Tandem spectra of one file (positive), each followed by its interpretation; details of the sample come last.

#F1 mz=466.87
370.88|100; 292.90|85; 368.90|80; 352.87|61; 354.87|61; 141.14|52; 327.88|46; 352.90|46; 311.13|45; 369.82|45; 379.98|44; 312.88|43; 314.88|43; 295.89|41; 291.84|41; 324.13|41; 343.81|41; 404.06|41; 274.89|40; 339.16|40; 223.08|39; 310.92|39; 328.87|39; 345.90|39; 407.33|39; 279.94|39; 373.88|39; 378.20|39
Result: Likely inorganic or metal-containing ion. RT = 2.4 min

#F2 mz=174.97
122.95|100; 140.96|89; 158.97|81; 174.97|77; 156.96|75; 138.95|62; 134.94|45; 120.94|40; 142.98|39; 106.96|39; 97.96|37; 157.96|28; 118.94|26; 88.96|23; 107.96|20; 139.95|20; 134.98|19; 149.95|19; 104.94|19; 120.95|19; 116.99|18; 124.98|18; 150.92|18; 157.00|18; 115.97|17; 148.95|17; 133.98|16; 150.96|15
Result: Likely inorganic or metal-containing ion. RT = 2.4 min

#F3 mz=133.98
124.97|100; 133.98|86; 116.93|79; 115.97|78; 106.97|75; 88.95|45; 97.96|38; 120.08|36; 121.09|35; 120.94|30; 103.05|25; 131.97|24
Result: Likely inorganic or metal-containing ion. RT = 3.2 min

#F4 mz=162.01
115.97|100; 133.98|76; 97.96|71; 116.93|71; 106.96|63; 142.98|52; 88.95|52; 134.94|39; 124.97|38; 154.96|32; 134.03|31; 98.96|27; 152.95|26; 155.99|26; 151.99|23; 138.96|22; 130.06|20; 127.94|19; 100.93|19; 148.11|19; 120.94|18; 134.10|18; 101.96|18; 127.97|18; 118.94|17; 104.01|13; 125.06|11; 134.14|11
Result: Likely inorganic or metal-containing ion. RT = 2.3 min

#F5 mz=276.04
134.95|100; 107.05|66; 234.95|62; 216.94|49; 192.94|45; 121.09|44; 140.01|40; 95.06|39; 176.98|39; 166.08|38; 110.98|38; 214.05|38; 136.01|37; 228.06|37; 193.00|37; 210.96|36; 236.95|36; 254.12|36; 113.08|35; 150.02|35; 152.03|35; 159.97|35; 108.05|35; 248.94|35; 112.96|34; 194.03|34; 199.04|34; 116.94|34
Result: Ion formula probably C10H11N3NaO3S+. This ion alone may not settle the call. RT = 3.4 min

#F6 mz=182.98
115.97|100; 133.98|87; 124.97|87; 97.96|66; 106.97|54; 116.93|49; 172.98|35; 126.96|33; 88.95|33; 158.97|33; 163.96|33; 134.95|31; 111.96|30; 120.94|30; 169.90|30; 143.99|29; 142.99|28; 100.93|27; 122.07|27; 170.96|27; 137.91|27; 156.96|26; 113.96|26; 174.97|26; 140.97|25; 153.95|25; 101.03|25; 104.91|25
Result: Likely inorganic or metal-containing ion. RT = 2.3 min

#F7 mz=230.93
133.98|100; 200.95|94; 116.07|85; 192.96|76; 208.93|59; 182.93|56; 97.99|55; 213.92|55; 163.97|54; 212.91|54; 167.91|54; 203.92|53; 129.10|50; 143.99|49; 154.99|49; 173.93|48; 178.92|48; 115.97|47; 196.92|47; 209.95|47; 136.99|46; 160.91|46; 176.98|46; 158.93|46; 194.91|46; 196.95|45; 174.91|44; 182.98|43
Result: Likely inorganic or metal-containing ion. RT = 2.4 min

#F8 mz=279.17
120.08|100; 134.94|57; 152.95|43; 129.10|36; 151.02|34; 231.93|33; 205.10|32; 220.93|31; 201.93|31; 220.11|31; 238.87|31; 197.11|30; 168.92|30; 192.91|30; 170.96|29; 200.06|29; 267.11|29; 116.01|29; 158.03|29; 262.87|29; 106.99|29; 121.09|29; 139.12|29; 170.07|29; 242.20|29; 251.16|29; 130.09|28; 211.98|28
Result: Ion formula probably C15H23N2O3+. This scan alone may not settle the call. RT = 3.1 min

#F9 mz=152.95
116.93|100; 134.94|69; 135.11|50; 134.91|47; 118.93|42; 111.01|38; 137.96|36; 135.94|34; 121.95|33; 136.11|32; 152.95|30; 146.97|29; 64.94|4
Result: Likely inorganic or metal-containing ion. RT = 2.6 min

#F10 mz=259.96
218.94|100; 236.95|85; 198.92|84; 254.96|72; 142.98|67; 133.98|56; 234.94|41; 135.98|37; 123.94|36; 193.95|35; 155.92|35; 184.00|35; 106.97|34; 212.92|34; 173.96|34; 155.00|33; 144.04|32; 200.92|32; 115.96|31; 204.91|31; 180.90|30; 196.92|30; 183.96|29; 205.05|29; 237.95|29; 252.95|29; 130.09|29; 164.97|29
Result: Likely inorganic or metal-containing ion. RT = 2.4 min

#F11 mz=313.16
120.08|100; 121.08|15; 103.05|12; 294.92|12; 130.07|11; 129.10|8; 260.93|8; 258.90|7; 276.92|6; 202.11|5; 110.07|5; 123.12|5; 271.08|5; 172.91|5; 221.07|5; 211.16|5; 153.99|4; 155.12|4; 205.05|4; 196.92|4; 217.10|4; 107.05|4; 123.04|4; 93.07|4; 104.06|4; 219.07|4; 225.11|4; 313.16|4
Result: [M+H]+ of C18H20N2O3; a weak lead is Phe-Phe, NC(Cc1ccccc1)C(=O)NC(Cc1ccccc1)C(=O)O or something close to it. Likely class: Carboxylic acids and derivatives. RT = 3.3 min.
Structure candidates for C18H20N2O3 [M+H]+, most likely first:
Phe-Phe, NC(Cc1ccccc1)C(=O)NC(Cc1ccccc1)C(=O)O (0.56)
Cc1ccc(NC(=O)NC(Cc2ccccc2)C(=O)O)cc1C (0.06)
other (0.38)

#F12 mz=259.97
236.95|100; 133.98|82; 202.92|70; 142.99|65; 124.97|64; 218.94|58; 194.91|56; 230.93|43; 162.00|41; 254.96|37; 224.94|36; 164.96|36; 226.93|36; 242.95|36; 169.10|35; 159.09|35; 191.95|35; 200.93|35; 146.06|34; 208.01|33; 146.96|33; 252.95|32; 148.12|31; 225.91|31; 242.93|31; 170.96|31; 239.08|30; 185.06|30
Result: Likely inorganic or metal-containing ion. RT = 2.5 min

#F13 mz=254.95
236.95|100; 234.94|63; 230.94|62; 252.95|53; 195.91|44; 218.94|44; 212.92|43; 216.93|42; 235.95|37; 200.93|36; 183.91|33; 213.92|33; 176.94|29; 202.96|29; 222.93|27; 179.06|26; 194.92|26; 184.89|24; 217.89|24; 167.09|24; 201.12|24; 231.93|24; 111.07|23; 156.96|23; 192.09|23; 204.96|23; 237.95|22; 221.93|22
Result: Likely inorganic or metal-containing ion. RT = 2.5 min

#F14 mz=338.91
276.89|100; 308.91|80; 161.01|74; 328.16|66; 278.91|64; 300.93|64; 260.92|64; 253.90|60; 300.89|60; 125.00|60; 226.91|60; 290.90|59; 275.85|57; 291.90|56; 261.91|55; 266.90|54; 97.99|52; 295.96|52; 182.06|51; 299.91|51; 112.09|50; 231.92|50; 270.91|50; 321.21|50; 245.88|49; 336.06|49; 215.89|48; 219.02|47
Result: Likely inorganic or metal-containing ion. RT = 2.4 min

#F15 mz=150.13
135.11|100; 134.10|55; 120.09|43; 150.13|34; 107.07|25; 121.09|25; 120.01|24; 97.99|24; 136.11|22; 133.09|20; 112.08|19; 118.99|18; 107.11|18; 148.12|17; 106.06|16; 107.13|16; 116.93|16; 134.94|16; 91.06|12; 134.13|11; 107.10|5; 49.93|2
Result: Ion formula probably C10H16N+. This scan alone may not settle the call. RT = 2.7 min

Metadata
Organism or sample type: Homo sapiens
Mass spectrometer: maXis
Study design: Longitudinal sputum samples from a single cystic fibrosis patient over about four years, covering four pulmonary exacerbation events. The study asks whether lipids and other metabolites track exacerbation, treatment and stable states in this individual.
Extract: ethyl acetate then methanol
Clinical group: cystic fibrosis
Method: maXis qTOF, positive mode
Material: sputum
Title: 4y longitudinal
Keywords: cystic fibrosis, sputum
